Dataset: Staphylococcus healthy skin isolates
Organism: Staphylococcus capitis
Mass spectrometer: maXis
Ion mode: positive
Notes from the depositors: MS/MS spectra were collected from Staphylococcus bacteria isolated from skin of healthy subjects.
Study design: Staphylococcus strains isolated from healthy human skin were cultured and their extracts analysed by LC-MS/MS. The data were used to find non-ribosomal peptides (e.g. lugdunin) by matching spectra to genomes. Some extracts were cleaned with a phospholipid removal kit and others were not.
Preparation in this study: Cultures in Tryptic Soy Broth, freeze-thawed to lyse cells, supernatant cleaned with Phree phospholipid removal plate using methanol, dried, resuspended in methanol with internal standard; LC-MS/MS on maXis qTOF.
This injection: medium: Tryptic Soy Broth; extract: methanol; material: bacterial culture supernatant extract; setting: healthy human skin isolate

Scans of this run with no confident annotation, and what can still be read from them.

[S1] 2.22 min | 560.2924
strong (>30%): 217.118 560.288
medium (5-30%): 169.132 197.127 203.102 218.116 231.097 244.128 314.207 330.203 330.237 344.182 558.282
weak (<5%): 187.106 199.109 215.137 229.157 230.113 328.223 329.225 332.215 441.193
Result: C24H42N5O10+; most likely C24H41N5O10 as [M+H]+. No structure assigned. Class: Polypeptides. A better scan would help confirm this.
Structure candidates for C24H41N5O10 [M+H]+, most likely first: 0.11 CCC(C)C(NC(=O)C(CCC(=O)O)NC(=O)C(N)C(C)O)C(=O)N1CCCC1C(=O)NC(C(=O)O)C(C)O (in silico); 0.07 CC(C)CC(NC(=O)C(CCC(=O)O)NC(=O)C(N)C(C)O)C(=O)N1CCCC1C(=O)NC(C(=O)O)C(C)O (in silico); 0.82 not listed

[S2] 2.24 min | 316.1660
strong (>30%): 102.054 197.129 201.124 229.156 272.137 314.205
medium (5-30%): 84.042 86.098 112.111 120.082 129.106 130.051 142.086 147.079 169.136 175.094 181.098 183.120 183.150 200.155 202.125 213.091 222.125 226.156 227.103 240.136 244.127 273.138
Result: Formula candidates: C17H22N3O3+ 0.18. Small ions: 112.111 C7H14N+, 102.054 C4H8NO2+, 86.098 C5H12N+.

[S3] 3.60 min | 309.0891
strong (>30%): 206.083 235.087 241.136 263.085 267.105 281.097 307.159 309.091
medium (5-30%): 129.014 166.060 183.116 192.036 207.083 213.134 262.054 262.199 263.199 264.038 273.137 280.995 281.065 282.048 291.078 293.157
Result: Neutral losses: H2O to 291.078, CO to 281.097, CH2O2 to 263.085, C2H2O3 to 235.087.
